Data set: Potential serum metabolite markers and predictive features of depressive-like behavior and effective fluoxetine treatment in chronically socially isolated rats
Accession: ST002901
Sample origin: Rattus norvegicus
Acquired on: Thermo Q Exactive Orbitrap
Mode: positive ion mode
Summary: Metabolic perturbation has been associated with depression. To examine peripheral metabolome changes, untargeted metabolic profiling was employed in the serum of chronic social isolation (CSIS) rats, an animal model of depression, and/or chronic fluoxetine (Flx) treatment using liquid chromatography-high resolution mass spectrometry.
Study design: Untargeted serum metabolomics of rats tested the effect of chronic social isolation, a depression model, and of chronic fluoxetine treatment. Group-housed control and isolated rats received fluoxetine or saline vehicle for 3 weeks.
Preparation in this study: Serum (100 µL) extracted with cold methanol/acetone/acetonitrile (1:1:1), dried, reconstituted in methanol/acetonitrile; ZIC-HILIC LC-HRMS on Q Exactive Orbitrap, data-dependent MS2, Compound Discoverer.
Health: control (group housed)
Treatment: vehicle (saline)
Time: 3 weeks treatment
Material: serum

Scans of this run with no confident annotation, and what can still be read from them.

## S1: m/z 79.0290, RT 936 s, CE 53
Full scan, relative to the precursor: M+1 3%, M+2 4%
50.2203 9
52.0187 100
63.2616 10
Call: Likely formula C4H2N2 ([M+H]+, ion C4H3N2+). This scan alone may not settle the call. Estimated probability 0.89.
Structure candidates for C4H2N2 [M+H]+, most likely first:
fumaronitrile, N#CC=CC#N (30%)
not listed (70%)
Fragment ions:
52.0187 = C3H2N+

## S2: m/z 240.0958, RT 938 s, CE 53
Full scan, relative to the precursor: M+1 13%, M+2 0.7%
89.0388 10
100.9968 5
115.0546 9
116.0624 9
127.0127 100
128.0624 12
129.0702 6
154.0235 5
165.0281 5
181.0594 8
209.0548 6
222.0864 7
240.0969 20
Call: The ion is C13H17ClNO+. The selected precursor is its M+2 isotope peak.

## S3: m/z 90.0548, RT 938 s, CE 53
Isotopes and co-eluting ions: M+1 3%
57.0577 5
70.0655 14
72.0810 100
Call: Tentative composition C3H8NO2+. Some main peaks are unassigned, so the spectrum may be mixed.

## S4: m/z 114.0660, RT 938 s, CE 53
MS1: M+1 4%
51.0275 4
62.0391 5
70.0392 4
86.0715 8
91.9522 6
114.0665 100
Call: Likely formula C4H7N3O ([M+H]+, ion C4H8N3O+).

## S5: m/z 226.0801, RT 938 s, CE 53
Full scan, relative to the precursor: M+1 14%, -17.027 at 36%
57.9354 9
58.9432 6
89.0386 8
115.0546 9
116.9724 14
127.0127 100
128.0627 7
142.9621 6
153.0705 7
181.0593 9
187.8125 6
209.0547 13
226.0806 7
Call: The ion is C12H15ClNO+. The selected precursor is its M+2 isotope peak.

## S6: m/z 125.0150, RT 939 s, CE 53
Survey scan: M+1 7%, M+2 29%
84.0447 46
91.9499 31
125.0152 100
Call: Tentative composition C7H6Cl+. This scan alone may not settle the call.

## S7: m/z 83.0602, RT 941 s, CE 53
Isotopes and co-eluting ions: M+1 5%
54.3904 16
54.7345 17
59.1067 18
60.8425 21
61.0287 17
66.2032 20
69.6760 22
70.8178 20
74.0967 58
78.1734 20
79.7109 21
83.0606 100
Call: Likely formula C4H6N2 ([M+H]+, ion C4H7N2+). Some main peaks are unassigned, so the spectrum may be mixed.

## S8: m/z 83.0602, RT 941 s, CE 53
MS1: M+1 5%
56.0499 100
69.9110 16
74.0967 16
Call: Likely formula C4H6N2 ([M+H]+, ion C4H7N2+). Estimated probability 0.77.
Structure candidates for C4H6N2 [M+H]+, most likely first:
Fomepizole, Cc1cn[nH]c1 (37%)
1-Methylimidazole, Cn1ccnc1 (12%)
4-methylimidazole, Cc1cnc[nH]1 (5%)
not listed (46%)
Fragment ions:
56.0499 = C3H6N+
